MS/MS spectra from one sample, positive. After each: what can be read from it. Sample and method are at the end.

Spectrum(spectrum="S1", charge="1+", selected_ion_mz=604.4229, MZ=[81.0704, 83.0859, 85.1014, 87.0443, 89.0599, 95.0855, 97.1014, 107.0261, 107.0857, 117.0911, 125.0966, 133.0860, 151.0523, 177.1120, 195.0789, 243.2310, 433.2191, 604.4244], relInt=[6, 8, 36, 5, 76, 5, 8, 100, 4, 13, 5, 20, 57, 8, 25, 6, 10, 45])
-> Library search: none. Formula: undetermined. By mass alone: 133.0860 C6H13O3+, 117.0911 C6H13O2+, 97.1014 C7H13+, 89.0599 C4H9O2+, 85.1014 C6H13+, 83.0859 C6H11+, 81.0704 C6H9+. Often a marker: 133.0860 (polyethylene glycol unit), 89.0599 (polyethylene glycol unit); isomers are possible. Observed at 7.1 min.

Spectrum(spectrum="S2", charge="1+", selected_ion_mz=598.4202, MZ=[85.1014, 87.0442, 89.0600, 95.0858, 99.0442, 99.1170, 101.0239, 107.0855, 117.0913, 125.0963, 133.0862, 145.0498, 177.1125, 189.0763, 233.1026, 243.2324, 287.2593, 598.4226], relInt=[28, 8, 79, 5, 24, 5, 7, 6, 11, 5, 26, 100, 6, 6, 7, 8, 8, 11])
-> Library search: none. Formula: undetermined. By mass alone: 145.0498 C6H9O4+, 133.0862 C6H13O3+, 117.0913 C6H13O2+, 107.0855 C8H11+, 101.0239 C4H5O3+, 99.1170 C7H15+, 99.0442 C5H7O2+, 89.0600 C4H9O2+, 87.0442 C4H7O2+, 85.1014 C6H13+. Often a marker: 133.0862 (polyethylene glycol unit), 89.0600 (polyethylene glycol unit); isomers are possible. Observed at 6.4 min.

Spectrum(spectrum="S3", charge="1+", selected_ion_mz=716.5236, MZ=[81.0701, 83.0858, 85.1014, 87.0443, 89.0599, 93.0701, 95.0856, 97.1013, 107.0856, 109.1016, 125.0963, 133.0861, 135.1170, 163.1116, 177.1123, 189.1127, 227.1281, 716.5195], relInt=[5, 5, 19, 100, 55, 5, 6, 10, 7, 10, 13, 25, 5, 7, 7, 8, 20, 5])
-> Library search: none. Candidate ion formulas, none certain: C39H75NO8P+ (100% of fragment height). If right, neutral C39H74NO8P, [M+H]+. Assuming C39H75NO8P+: assigned ions: 227.1281 C12H19O4+, 189.1127 C9H17O4+, 163.1116 C11H15O+, 135.1170 C10H15+, 109.1016 C8H13+, 107.0856 C8H11+, 97.1013 C7H13+, 95.0856 C7H11+, 93.0701 C7H9+, 87.0443 C4H7O2+, 85.1014 C6H13+, 83.0858 C6H11+, 81.0701 C6H9+. Observed at 6.7 min.

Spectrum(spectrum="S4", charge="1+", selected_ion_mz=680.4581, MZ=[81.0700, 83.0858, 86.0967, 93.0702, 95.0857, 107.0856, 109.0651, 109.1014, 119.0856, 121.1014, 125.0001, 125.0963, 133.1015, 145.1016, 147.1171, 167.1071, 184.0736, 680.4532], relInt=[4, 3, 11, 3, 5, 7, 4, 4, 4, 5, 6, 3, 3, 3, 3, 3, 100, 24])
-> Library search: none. Candidate ion formulas, none certain: C38H68NO5P2+ (100% of fragment height). By mass alone: 107.0856 C8H11+, 95.0857 C7H11+, 86.0967 C5H12N+. Observed at 6.5 min.

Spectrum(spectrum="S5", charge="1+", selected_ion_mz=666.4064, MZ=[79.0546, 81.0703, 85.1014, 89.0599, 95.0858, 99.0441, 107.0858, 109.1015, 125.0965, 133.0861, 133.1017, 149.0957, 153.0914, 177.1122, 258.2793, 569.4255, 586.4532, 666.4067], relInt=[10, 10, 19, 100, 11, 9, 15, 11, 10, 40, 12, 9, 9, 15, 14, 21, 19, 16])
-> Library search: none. Candidate ion formulas, none certain: C32H60NO13+ (85% of fragment height). If right, neutral C32H56O13, [M+NH4]+. Assuming C32H60NO13+: main product ions: 258.2793 C16H36NO+, 177.1122 C8H17O4+, 153.0914 C9H13O2+, 149.0957 C10H13O+, 133.1017 C10H13+, 133.0861 C6H13O3+, 109.1015 C8H13+, 107.0858 C8H11+, 99.0441 C5H7O2+, 95.0858 C7H11+, 89.0599 C4H9O2+, 85.1014 C6H13+, 81.0703 C6H9+, 79.0546 C6H7+. Observed at 5.8 min.

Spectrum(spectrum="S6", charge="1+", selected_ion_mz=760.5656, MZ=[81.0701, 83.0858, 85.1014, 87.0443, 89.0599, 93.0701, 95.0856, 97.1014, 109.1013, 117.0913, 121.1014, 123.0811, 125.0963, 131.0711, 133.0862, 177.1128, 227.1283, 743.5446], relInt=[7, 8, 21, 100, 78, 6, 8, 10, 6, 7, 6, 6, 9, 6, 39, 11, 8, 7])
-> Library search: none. Formula: undetermined. By mass alone: 133.0862 C6H13O3+, 131.0711 C6H11O3+, 117.0913 C6H13O2+, 109.1013 C8H13+, 97.1014 C7H13+, 95.0856 C7H11+, 93.0701 C7H9+, 89.0599 C4H9O2+, 87.0443 C4H7O2+, 85.1014 C6H13+, 83.0858 C6H11+, 81.0701 C6H9+. Often a marker: 133.0862 (polyethylene glycol unit), 89.0599 (polyethylene glycol unit); isomers are possible. Observed at 6.7 min.

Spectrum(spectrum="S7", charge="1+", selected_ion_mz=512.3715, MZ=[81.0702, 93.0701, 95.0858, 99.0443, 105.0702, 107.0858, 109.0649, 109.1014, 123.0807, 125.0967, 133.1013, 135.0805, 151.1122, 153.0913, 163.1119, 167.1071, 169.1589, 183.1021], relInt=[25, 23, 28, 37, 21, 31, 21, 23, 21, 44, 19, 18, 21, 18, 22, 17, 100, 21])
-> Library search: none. Candidate ion formulas, none certain: C25H55NO7P+ (100% of fragment height); C27H50N3O6+ (100% of fragment height). By mass alone: 169.1589 C11H21O+, 163.1119 C11H15O+, 151.1122 C10H15O+, 135.0805 C9H11O+, 133.1013 C10H13+, 109.1014 C8H13+, 109.0649 C7H9O+, 107.0858 C8H11+, 105.0702 C8H9+, 99.0443 C5H7O2+, 95.0858 C7H11+, 93.0701 C7H9+, 81.0702 C6H9+. Observed at 5.0 min.

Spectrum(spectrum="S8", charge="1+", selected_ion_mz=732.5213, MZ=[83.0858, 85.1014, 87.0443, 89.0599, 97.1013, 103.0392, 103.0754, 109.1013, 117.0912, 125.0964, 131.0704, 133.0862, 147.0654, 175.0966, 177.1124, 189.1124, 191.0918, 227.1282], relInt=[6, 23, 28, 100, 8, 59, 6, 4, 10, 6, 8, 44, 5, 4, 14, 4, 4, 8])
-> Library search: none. Candidate ion formulas, none certain: C38H74N3O8S+ (100% of fragment height); C39H75NO9P+ (100% of fragment height). By mass alone: 147.0654 C6H11O4+, 133.0862 C6H13O3+, 131.0704 C6H11O3+, 117.0912 C6H13O2+, 103.0754 C5H11O2+, 103.0392 C4H7O3+, 97.1013 C7H13+, 89.0599 C4H9O2+, 87.0443 C4H7O2+, 85.1014 C6H13+, 83.0858 C6H11+. Often a marker: 133.0862 (polyethylene glycol unit), 89.0599 (polyethylene glycol unit); isomers are possible. Observed at 6.2 min.

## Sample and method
Species named by the depositors: Homo sapiens
MS platform: Q Exactive
Setting: house
Extract: ethanol
Material: surface swab
Title: Homechem LCMS data
